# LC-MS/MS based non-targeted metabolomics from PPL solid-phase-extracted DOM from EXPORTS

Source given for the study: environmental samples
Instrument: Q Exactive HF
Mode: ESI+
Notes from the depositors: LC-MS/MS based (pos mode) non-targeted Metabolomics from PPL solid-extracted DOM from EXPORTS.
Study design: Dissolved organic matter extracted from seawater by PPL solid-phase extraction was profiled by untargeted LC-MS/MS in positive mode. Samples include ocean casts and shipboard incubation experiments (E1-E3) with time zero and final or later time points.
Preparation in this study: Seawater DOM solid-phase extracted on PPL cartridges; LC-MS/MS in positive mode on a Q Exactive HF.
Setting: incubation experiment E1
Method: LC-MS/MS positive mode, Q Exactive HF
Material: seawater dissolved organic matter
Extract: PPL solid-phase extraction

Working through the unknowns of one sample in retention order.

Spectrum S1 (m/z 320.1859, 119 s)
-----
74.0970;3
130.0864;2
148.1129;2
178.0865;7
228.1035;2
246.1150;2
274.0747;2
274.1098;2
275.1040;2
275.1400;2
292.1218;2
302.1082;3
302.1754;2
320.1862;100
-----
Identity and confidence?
Fragment formulas: 178.0865 C10H12NO2+, 74.0970 C4H12N+. C18H26NO4+; most likely C18H25NO4 as [M+H]+. No structure assigned.

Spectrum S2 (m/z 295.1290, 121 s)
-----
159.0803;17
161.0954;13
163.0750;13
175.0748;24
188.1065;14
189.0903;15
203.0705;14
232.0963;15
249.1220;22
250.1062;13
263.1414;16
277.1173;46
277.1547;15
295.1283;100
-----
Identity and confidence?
Ion formula probably C14H19N2O5+. Estimated probability 0.87.

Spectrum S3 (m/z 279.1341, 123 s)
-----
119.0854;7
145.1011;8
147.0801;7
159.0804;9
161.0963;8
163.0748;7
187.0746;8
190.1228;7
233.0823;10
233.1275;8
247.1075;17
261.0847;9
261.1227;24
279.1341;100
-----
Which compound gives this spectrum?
Assigned ions: 247.1075 C13H15N2O3+, 233.0823 C13H13O4+, 159.0804 C11H11O+, 145.1011 C11H13+. The ion is C14H19N2O4+. Estimated probability 0.95.

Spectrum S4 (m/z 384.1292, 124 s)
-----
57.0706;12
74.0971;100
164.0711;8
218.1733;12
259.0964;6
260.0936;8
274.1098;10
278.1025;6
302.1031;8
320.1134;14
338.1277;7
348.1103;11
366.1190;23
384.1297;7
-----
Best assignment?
Ion formula probably C17H22NO9+. Estimated probability 0.84.

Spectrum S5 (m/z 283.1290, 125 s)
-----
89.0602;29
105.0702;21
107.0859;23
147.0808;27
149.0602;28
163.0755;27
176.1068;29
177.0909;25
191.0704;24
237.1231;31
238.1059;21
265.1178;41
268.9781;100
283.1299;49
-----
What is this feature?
Fragment formulas: 176.1068 C11H14NO+, 149.0602 C9H9O2+, 147.0808 C10H11O+, 89.0602 C4H9O2+. Ion formula probably C13H19N2O5+. Estimated probability 0.55.

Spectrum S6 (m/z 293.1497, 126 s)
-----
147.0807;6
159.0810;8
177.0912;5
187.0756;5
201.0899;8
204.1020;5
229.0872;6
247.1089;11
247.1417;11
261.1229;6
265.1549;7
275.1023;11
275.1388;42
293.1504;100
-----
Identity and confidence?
Assigned ions: 265.1549 C14H21N2O3+, 247.1089 C13H15N2O3+, 229.0872 C14H13O3+, 187.0756 C12H11O2+, 159.0810 C11H11O+, 147.0807 C10H11O+. C15H21N2O4+; most likely C15H20N2O4 as [M+H]+. No structure assigned.

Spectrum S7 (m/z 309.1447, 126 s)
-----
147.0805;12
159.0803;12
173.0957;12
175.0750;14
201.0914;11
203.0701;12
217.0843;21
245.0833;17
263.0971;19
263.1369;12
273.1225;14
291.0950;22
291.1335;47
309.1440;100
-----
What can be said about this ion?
C15H21N2O5+; most likely C15H20N2O5 as [M+H]+. No structure assigned. Estimated probability 0.78.

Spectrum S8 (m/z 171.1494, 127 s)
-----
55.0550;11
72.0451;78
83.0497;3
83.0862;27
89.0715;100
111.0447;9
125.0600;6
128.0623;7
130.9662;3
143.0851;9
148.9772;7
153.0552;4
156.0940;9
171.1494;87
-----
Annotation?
C9H19N2O+; most likely C9H18N2O as [M+H]+. No structure assigned. Estimated probability 0.87.
Possible structures for C9H18N2O [M+H]+ (probability): 3-Cyclohexyl-1,1-dimethylurea, CN(C)C(=O)NC1CCCCC1, p=14% | something else, p=86%

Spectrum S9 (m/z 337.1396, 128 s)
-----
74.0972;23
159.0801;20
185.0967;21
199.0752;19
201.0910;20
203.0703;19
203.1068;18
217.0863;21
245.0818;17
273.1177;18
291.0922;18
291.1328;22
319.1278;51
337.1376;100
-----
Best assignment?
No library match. Formula: undetermined. Fragments with one fitting formula: 74.0972 C4H12N+.

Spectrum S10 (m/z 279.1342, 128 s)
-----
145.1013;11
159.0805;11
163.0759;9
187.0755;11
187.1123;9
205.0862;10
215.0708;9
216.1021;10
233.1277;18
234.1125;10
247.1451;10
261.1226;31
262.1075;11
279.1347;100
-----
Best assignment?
Ion formula probably C14H19N2O4+. A better scan would help confirm this. Estimated probability 0.82.

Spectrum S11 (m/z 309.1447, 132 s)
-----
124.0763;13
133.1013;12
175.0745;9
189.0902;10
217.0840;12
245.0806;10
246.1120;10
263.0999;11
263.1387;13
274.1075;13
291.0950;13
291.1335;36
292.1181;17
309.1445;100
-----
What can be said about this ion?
Ion formula probably C15H21N2O5+. A better scan would help confirm this. Estimated probability 0.88.

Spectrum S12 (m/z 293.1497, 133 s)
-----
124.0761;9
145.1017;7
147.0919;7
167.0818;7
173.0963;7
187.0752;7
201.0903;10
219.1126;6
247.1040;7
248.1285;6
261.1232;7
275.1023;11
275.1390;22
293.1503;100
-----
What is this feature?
Fragments: 275.1390 C15H19N2O3+, 187.0752 C12H11O2+, 124.0761 C7H10NO+. C15H21N2O4+; most likely C15H20N2O4 as [M+H]+. No structure assigned. Estimated probability 0.81.

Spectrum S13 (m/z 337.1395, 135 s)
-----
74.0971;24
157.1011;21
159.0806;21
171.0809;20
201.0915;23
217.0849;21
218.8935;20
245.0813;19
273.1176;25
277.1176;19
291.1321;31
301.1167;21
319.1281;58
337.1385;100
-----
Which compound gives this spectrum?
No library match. Formula: undetermined. Fragments with one fitting formula: 159.0806 C11H11O+, 157.1011 C12H13+, 74.0971 C4H12N+.

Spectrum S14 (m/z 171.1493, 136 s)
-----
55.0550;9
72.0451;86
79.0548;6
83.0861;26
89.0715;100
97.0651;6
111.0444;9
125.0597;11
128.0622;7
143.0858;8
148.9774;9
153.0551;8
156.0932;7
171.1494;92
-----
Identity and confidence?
Tentatively 3-Cyclohexyl-1,1-dimethylurea, CN(C)C(=O)NC1CCCCC1 (C9H18N2O, [M+H]+). Estimated probability 0.54.
Possible structures for C9H18N2O [M+H]+ (probability): 3-Cyclohexyl-1,1-dimethylurea, CN(C)C(=O)NC1CCCCC1, p=54% | something else, p=46%

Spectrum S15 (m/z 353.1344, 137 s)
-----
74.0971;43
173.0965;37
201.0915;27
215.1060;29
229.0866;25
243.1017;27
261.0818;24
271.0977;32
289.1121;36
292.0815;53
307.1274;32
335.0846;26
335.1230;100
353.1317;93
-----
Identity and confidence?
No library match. Formula: undetermined. Fragments with one fitting formula: 74.0971 C4H12N+.

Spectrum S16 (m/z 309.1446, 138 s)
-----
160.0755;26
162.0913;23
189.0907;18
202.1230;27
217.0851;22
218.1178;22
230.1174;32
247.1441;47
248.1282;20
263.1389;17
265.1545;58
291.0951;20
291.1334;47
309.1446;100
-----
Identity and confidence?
The ion is C15H21N2O5+. Estimated probability 0.98.

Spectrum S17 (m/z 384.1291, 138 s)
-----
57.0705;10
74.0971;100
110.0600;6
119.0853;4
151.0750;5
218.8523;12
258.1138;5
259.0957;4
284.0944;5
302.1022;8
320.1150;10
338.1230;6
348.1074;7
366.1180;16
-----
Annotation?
C17H22NO9+; most likely C17H21NO9 as [M+H]+. No structure assigned. A better scan would help confirm this. Estimated probability 0.77.

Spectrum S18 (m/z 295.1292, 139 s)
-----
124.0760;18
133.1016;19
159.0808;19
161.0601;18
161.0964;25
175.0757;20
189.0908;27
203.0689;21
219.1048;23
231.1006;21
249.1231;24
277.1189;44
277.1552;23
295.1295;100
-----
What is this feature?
Fragment formulas: 277.1189 C14H17N2O4+, 189.0908 C12H13O2+, 175.0757 C11H11O2+, 161.0964 C11H13O+, 159.0808 C11H11O+, 133.1016 C10H13+. C14H19N2O5+; most likely C14H18N2O5 as [M+H]+. No structure assigned. Estimated probability 0.85.
Possible structures for C14H18N2O5 [M+H]+ (probability): NC(=O)CCC(NC(Cc1ccccc1)C(=O)O)C(=O)O, p=8% | CC1OC(=O)C2C=C3CC([N+](=O)[O-])CCC3C(C(N)=O)C12, p=3% | something else, p=89%

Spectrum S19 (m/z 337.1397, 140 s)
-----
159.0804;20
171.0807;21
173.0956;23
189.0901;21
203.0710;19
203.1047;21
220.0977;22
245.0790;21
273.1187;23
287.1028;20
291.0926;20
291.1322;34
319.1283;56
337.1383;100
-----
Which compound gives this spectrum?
Likely metal adduct ion. Estimated probability 0.53.

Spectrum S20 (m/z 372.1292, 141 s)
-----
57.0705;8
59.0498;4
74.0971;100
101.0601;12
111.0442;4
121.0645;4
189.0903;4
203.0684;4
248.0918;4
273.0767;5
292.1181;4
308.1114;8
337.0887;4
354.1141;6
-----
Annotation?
Ion formula probably C16H22NO9+. Estimated probability 0.68.

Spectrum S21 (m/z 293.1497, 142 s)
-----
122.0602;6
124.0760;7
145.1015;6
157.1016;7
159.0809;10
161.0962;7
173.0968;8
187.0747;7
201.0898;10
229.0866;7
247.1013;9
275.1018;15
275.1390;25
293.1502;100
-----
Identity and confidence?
C15H21N2O4+; most likely C15H20N2O4 as [M+H]+. No structure assigned. A better scan would help confirm this. Estimated probability 0.78.

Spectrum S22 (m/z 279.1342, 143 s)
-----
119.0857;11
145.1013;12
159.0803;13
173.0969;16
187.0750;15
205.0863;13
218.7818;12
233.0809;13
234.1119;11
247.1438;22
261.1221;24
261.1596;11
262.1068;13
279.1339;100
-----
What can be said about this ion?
Ion formula probably C14H19N2O4+. A better scan would help confirm this. Estimated probability 0.82.

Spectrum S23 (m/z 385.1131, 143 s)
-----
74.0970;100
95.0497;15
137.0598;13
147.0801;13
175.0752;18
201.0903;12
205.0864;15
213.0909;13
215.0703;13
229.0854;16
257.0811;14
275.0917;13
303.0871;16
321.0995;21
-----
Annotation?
C17H21O10+; most likely C17H20O10 as [M+H]+. No structure assigned. Estimated probability 0.83.

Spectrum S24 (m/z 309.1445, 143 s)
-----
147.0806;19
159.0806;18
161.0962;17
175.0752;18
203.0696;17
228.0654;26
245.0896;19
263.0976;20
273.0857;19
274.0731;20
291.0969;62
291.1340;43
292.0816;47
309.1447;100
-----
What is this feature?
Peaks explained: 291.1340 C15H19N2O4+, 228.0654 C13H10NO3+, 159.0806 C11H11O+, 147.0806 C10H11O+. Ion formula probably C15H21N2O5+. Estimated probability 0.62.

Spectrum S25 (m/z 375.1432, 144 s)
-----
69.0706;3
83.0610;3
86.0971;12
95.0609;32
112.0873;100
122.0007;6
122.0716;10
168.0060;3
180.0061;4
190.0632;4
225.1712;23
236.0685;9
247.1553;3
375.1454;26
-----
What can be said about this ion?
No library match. Formula: undetermined. Fragments with one fitting formula: 122.0716 C6H8N3+, 112.0873 C5H10N3+, 95.0609 C5H7N2+, 86.0971 C5H12N+.

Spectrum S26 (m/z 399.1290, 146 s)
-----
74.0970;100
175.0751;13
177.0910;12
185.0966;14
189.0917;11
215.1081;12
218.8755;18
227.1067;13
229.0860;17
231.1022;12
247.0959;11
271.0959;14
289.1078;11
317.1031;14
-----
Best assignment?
Fragments: 317.1031 C17H17O6+, 229.0860 C14H13O3+, 227.1067 C15H15O2+, 215.1081 C14H15O2+, 185.0966 C13H13O+, 175.0751 C11H11O2+. C18H23O10+; most likely C18H22O10 as [M+H]+. No structure assigned. Estimated probability 0.74.

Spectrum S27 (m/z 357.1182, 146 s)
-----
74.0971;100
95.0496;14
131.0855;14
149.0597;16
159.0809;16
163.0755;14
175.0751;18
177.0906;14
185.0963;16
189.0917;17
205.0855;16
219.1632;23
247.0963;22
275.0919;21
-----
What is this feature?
Ion formula probably C16H21O9+. A better scan would help confirm this. Estimated probability 0.83.

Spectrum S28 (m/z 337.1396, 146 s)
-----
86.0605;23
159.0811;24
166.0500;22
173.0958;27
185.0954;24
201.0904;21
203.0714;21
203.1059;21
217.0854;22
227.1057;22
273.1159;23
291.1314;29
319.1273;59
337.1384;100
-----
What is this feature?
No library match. Formula: undetermined. Fragments with one fitting formula: 86.0605 C4H8NO+.

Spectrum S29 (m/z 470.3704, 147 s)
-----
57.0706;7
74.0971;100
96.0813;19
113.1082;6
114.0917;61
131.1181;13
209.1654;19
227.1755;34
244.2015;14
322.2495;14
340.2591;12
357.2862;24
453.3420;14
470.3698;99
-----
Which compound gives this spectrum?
Fragment formulas: 357.2862 C18H37N4O3+, 227.1755 C12H23N2O2+, 209.1654 C12H21N2O+, 114.0917 C6H12NO+, 96.0813 C6H10N+, 74.0971 C4H12N+. C24H48N5O4+; most likely C24H47N5O4 as [M+H]+. No structure assigned. Estimated probability 0.83.
Possible structures for C24H47N5O4 [M+H]+ (probability): NCCCCCC(=O)NCCCCCC(=O)NCCCCCC(=O)NCCCCCC(N)=O (in silico), p=15% | something else, p=85%
